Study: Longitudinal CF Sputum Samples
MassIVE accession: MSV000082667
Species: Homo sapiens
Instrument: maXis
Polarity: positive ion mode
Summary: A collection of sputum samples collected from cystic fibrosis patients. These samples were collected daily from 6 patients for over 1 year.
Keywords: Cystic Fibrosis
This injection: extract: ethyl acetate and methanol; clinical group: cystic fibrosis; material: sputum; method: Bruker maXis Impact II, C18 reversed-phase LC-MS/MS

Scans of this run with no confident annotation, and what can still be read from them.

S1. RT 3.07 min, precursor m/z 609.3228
Mz=609.3232 | int=93 | ion=C28H45N6O9+ precursor
Mz=409.2031 | int=18
Mz=365.1414 | int=12
Mz=337.1825 | int=12
Mz=326.1666 | int=12
Mz=294.1780 | int=34
Mz=291.1392 | int=16
Mz=262.1393 | int=20 | ion=C10H20N3O5+
Mz=257.1626 | int=12
Mz=245.1281 | int=17
Mz=244.1260 | int=80 | ion=C5H18N5O6+
Mz=242.1456 | int=13 | ion=C6H20N5O5+
Mz=229.1159 | int=13
Mz=227.0994 | int=31
Mz=226.1168 | int=55 | ion=C10H16N3O3+
Mz=209.0891 | int=17
Mz=205.0939 | int=19
Mz=201.1203 | int=25
Mz=187.1031 | int=13
Mz=184.1088 | int=12
Mz=173.1243 | int=69
Mz=166.0810 | int=19 | ion=C4H12N3O4+
Mz=136.0690 | int=23
Mz=130.1019 | int=13
Mz=130.0594 | int=12
Mz=129.0986 | int=100
Mz=120.0746 | int=31
Mz=86.0896 | int=19
Result: Ion C28H45N6O9+, likely [M+H]+ of C28H44N6O9; structure open. This scan alone may not settle the call.
Structure candidates for C28H44N6O9 [M+H]+, most likely first: CC(C)CC(NC(=O)C(N)CO)C(=O)NC(CC(=O)O)C(=O)NC(CCCCN)C(=O)NC(Cc1ccccc1)C(=O)O (in silico) (0.06) | CCC(C)C(NC(=O)C(N)CO)C(=O)NC(CC(=O)O)C(=O)NC(CCCCN)C(=O)NC(Cc1ccccc1)C(=O)O (in silico) (0.05) | not listed (0.89)

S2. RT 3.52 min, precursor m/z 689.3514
Mz=687.3910 | int=11
Mz=686.4000 | int=6
Mz=589.3152 | int=6
Mz=588.2953 | int=14 | ion=C30H42N3O9+ (loss of C3H7N3O)
Mz=555.2701 | int=6
Mz=458.2592 | int=10 | ion=C20H36N5O7+
Mz=458.2211 | int=7 | ion=C19H32N5O8+
Mz=413.2430 | int=9
Mz=345.1371 | int=8
Mz=342.1454 | int=8
Mz=329.1782 | int=9
Mz=327.1280 | int=15
Mz=313.1887 | int=15
Mz=312.1902 | int=100 | ion=C15H26N3O4+
Mz=298.1779 | int=10
Mz=244.0947 | int=10
Mz=243.1334 | int=12
Mz=229.1507 | int=10
Mz=229.1161 | int=8
Mz=227.1018 | int=7
Mz=215.1352 | int=31
Mz=205.0923 | int=9 | ion=C6H13N4O4+
Mz=201.1153 | int=9
Mz=199.1741 | int=12
Mz=197.1245 | int=6 | ion=C5H17N4O4+
Mz=185.0850 | int=7
Mz=166.0792 | int=6
Mz=129.0971 | int=7
Result: Ion C33H49N6O10+, likely [M+H]+ of C33H48N6O10; structure open. This scan alone may not settle the call.
Structure candidates for C33H48N6O10 [M+H]+, most likely first: CC(C)C(NC(=O)C1CCCN1C(=O)C1CCCN1C(=O)C(NC(=O)C(Cc1ccccc1)NC(=O)C(N)CCC(=O)O)C(C)O)C(=O)O (in silico) (0.17) | not listed (0.83)

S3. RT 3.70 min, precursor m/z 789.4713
Mz=789.4661 | int=93 | ion=C35H65N8O12+ precursor
Mz=658.3712 | int=56 | ion=C29H52N7O10+ (loss of C6H13NO2)
Mz=641.3658 | int=57
Mz=640.3668 | int=100
Mz=622.3550 | int=64
Mz=559.3005 | int=44
Mz=542.2985 | int=49
Mz=541.2947 | int=62
Mz=531.2513 | int=42
Mz=527.2773 | int=28
Mz=524.2921 | int=25
Mz=523.2870 | int=51
Mz=458.2617 | int=39
Mz=456.2391 | int=24
Mz=438.2344 | int=24
Mz=371.2336 | int=29
Mz=353.2176 | int=56
Mz=343.2306 | int=24
Mz=342.2038 | int=25
Mz=272.1587 | int=35
Mz=270.1436 | int=38
Mz=254.1524 | int=25 | ion=C17H20NO+
Mz=229.1505 | int=22
Mz=229.1176 | int=29
Mz=215.1321 | int=23
Mz=187.1025 | int=38
Mz=159.0877 | int=31 | ion=C5H11N4O2+
Mz=136.0685 | int=22
Result: Ion formula probably C35H65N8O12+.
Structure candidates for C35H64N8O12 [M+H]+, most likely first: CC(C)CC(N)C(=O)NC(C)C(=O)NC(CO)C(=O)NC(C(=O)NC(CO)C(=O)NC(C(=O)NC(C(=O)NC(CC(C)C)C(=O)O)C(C)C)C(C)O)C(C)C (0.21) | not listed (0.79)

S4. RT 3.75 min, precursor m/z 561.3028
Mz=359.1366 | int=23 | ion=C17H19N4O5+
Mz=302.1466 | int=24
Mz=302.1079 | int=17 | ion=C10H16N5O6+
Mz=300.1718 | int=22
Mz=299.1707 | int=79 | ion=C13H23N4O4+
Mz=270.1146 | int=13
Mz=263.1384 | int=41 | ion=C14H19N2O3+
Mz=259.1059 | int=12 | ion=C14H15N2O3+
Mz=258.1204 | int=21
Mz=248.1399 | int=41 | ion=C13H18N3O2+
Mz=232.1120 | int=12 | ion=C17H14N+
Mz=231.1117 | int=18 | ion=C13H15N2O2+
Mz=230.1267 | int=16
Mz=223.1043 | int=14 | ion=C6H15N4O5+
Mz=201.1170 | int=17
Mz=197.1245 | int=13 | ion=C5H17N4O4+
Mz=188.1349 | int=23
Mz=173.1256 | int=21
Mz=171.1100 | int=48
Mz=159.0889 | int=15
Mz=143.1131 | int=100
Mz=136.0721 | int=20 | ion=C3H10N3O3+
Mz=130.0601 | int=17 | ion=C4H8N3O2+
Mz=129.0985 | int=17
Mz=120.0749 | int=45
Mz=116.0662 | int=29
Mz=110.0692 | int=20
Mz=101.0663 | int=65
Result: Ion formula probably C27H41N6O7+. The call may need more than this one scan.
Structure candidates for C27H40N6O7 [M+H]+, most likely first: CC(C)CC(NC(=O)CN)C(=O)NC(CCC(N)=O)C(=O)NC(Cc1ccccc1)C(=O)N1CCCC1C(=O)O (in silico) (0.07) | CCC(C)C(NC(=O)CN)C(=O)NC(CCC(N)=O)C(=O)NC(Cc1ccccc1)C(=O)N1CCCC1C(=O)O (in silico) (0.03) | not listed (0.90)

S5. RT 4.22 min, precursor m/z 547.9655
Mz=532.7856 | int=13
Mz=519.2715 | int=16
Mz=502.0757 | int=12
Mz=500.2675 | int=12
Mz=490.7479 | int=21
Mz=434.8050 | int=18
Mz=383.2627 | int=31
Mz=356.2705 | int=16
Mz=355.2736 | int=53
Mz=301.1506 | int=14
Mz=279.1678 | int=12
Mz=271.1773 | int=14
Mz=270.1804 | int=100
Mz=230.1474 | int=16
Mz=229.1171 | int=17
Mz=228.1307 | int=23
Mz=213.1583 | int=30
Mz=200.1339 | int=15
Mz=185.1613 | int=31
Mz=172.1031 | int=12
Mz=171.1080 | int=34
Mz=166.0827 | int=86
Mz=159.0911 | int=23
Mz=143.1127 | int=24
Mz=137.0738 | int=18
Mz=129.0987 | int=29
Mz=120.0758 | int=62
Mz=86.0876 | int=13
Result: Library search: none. Formula: undetermined.

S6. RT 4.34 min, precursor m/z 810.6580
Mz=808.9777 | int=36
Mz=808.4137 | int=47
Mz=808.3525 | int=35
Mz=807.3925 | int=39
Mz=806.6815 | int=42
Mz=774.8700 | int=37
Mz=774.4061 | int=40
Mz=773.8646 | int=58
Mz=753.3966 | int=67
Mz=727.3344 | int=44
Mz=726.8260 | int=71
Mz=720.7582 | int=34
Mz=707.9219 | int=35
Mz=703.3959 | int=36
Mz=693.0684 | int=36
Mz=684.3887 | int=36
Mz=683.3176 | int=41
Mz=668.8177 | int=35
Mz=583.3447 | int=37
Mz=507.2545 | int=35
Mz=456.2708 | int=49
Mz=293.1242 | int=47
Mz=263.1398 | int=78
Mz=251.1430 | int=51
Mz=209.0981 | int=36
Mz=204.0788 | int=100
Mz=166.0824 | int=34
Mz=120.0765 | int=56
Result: Ion formula probably C51H88NO6+. Much of the strong signal is not assigned to this ion.

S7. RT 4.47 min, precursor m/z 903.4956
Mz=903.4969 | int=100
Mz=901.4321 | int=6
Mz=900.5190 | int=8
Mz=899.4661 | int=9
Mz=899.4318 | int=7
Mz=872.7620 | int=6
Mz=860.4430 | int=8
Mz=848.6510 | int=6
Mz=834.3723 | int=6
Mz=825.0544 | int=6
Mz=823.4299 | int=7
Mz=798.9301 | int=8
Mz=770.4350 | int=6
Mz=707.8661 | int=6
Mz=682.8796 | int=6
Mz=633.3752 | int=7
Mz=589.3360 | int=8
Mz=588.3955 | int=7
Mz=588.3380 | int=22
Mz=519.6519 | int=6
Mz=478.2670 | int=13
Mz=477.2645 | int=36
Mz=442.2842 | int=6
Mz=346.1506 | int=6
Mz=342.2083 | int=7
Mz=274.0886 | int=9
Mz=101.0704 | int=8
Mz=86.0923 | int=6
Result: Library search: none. Formula: undetermined. Small ions: 101.0704 C4H9N2O+.

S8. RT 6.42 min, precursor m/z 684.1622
Mz=658.1716 | int=13
Mz=657.1772 | int=45
Mz=656.1658 | int=100 | ion=C40H27NNaO7+ (loss of CO)
Mz=654.1695 | int=13
Mz=639.1632 | int=12
Mz=638.1561 | int=17 | ion=C40H25NNaO6+ (loss of CH2O2)
Mz=636.1653 | int=7
Mz=626.1564 | int=11
Mz=625.2907 | int=8
Mz=613.1810 | int=8
Mz=612.1786 | int=11
Mz=605.5404 | int=7
Mz=596.1661 | int=8
Mz=595.1787 | int=15
Mz=594.1731 | int=40
Mz=566.3441 | int=7
Mz=540.1416 | int=7
Mz=539.1475 | int=21
Mz=522.1209 | int=8
Mz=521.1343 | int=67
Mz=500.1573 | int=16
Mz=498.1349 | int=9 | ion=C32H20NO5+ (loss of C9H7NaO3)
Mz=477.0066 | int=7
Mz=451.8091 | int=9
Mz=385.1830 | int=9
Mz=184.0719 | int=7
Mz=126.0821 | int=7
Mz=121.0567 | int=7
Result: Ion formula probably C41H27NNaO8+.

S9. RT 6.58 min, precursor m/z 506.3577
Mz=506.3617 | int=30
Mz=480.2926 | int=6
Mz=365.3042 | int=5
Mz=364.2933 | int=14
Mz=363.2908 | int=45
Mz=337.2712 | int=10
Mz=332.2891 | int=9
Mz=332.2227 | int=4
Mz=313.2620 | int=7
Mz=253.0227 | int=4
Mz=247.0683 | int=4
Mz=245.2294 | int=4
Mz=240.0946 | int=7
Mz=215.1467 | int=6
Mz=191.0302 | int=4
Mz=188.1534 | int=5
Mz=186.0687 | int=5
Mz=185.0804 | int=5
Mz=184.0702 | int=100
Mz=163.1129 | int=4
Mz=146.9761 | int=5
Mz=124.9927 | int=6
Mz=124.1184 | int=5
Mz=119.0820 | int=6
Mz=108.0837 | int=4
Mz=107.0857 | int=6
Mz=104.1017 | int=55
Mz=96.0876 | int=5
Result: The ion is C26H53NO6P+. This scan alone may not settle the call. Much of the strong signal is not assigned to this ion.

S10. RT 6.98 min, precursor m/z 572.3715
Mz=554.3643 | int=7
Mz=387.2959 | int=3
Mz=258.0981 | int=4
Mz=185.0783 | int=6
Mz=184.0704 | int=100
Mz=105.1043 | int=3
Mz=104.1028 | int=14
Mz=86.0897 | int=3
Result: The ion is C30H55NO7P+.

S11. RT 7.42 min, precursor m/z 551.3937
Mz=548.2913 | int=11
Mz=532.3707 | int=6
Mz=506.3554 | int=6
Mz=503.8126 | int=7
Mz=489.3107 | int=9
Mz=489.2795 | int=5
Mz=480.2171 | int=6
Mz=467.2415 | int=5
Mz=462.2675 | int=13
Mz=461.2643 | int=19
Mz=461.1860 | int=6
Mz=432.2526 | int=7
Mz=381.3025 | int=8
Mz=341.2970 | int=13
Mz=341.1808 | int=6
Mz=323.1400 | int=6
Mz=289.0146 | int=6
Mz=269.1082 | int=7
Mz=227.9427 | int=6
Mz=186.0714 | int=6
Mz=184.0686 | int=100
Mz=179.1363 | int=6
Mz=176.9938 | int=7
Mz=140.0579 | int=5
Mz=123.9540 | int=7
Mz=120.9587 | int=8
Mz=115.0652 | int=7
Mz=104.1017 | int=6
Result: Ion formula probably C28H57NO7P+. What was isolated is the M+1 isotope of that ion.

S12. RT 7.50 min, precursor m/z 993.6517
Mz=964.2097 | int=10
Mz=889.0258 | int=8
Mz=833.9417 | int=8
Mz=821.0865 | int=8
Mz=808.5942 | int=8
Mz=668.4958 | int=10
Mz=657.2170 | int=8
Mz=572.3770 | int=9
Mz=558.2434 | int=8
Mz=530.3286 | int=8
Mz=526.3112 | int=13
Mz=524.3762 | int=31
Mz=510.3916 | int=9
Mz=509.3509 | int=9 | ion=C35H50K+
Mz=488.3197 | int=8
Mz=470.3545 | int=9
Mz=469.3407 | int=39 | ion=C29H50KO2+
Mz=468.3445 | int=100
Mz=467.3371 | int=26 | ion=C27H47O6+
Mz=466.3305 | int=59
Mz=451.3467 | int=12
Mz=450.3292 | int=18
Mz=425.3063 | int=16
Mz=421.2704 | int=9
Mz=341.3054 | int=12 | ion=C21H41O3+
Mz=339.2888 | int=9 | ion=C21H39O3+
Mz=256.1302 | int=9
Mz=203.9988 | int=9
Result: Ion formula probably C54H98KO13+. Another ion of the same compound would help confirm this.

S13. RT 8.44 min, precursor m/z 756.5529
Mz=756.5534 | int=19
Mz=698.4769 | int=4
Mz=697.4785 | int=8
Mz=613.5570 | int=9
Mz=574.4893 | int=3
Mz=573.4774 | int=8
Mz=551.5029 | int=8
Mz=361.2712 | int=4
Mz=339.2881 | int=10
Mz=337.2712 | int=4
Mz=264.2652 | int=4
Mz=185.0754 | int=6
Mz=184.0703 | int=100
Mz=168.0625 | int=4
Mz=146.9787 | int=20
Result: The ion is C42H79NO8P+.

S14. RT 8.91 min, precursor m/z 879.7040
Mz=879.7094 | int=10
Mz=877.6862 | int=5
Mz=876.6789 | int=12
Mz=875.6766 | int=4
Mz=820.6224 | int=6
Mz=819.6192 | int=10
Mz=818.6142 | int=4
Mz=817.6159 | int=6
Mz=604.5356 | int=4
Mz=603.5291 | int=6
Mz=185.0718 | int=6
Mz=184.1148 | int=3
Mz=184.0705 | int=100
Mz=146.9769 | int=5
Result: Ion formula probably C52H97NO7P+. What was isolated is the M+1 isotope of that ion.

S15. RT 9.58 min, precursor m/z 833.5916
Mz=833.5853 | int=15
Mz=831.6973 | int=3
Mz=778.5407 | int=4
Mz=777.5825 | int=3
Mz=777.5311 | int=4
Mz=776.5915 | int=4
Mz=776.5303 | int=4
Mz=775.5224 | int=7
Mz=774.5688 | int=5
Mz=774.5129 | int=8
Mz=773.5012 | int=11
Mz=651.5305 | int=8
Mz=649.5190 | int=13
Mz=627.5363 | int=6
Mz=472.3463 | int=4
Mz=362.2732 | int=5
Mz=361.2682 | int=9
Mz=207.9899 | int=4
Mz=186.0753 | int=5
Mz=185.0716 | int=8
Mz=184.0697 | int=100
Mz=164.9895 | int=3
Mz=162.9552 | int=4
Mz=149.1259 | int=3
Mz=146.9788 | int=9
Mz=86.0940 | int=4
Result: Ion formula probably C48H83NO8P+. What was isolated is the M+1 isotope of that ion.

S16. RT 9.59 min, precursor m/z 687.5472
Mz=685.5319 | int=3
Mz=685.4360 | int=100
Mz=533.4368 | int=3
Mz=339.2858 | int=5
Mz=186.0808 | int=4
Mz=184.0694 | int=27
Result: Ion formula probably C38H76N2O6P+. This scan alone may not settle the call. Much of the strong signal is not assigned to this ion.

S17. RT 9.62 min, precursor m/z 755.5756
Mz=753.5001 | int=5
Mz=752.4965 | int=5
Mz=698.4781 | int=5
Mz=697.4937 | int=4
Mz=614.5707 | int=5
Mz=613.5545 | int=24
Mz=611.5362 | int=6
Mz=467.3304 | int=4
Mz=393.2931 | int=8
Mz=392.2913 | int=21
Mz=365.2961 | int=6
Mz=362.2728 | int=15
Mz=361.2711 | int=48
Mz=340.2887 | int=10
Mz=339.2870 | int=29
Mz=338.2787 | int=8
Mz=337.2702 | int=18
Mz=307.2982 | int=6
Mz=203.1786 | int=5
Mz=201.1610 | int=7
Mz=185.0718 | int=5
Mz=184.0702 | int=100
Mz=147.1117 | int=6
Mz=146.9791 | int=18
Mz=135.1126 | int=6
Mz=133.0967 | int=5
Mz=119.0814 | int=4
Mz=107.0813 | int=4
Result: Ion formula probably C43H81NO7P+. What was isolated is the M+1 isotope of that ion.

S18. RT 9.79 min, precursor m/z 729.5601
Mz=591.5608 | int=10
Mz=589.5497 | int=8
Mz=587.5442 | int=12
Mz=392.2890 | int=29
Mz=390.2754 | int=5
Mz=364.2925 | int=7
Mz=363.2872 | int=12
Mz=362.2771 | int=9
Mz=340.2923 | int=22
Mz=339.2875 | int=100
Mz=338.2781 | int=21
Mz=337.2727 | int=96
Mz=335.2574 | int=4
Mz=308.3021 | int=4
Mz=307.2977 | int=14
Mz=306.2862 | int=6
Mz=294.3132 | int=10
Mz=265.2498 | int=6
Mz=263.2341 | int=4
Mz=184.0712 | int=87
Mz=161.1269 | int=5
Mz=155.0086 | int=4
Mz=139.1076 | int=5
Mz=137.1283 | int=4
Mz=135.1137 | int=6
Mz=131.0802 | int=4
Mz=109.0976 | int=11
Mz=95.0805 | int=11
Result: The ion is C41H79NO7P+. Class: Glycerophospholipids. What was isolated is the M+1 isotope of that ion.

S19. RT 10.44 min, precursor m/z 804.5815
Mz=802.6600 | int=8
Mz=801.6470 | int=6
Mz=800.5573 | int=10
Mz=761.4680 | int=8
Mz=757.5234 | int=6
Mz=750.5270 | int=5
Mz=749.5070 | int=17
Mz=746.5186 | int=8
Mz=661.5750 | int=6
Mz=626.5234 | int=8
Mz=625.5170 | int=12
Mz=619.5257 | int=6
Mz=603.5380 | int=11 | ion=C39H71O4+
Mz=599.5517 | int=5
Mz=599.5085 | int=5
Mz=478.3654 | int=7
Mz=461.2634 | int=6 | ion=C23H42O7P+
Mz=389.3351 | int=6
Mz=375.1267 | int=8
Mz=361.3463 | int=6 | ion=C25H45O+
Mz=361.2715 | int=13 | ion=C23H37O3+
Mz=337.2815 | int=8
Mz=280.2227 | int=6
Mz=243.2033 | int=8
Mz=203.1764 | int=12
Mz=184.0716 | int=100
Mz=164.0055 | int=6
Mz=146.9777 | int=11
Result: Ion formula probably C47H83NO7P+.
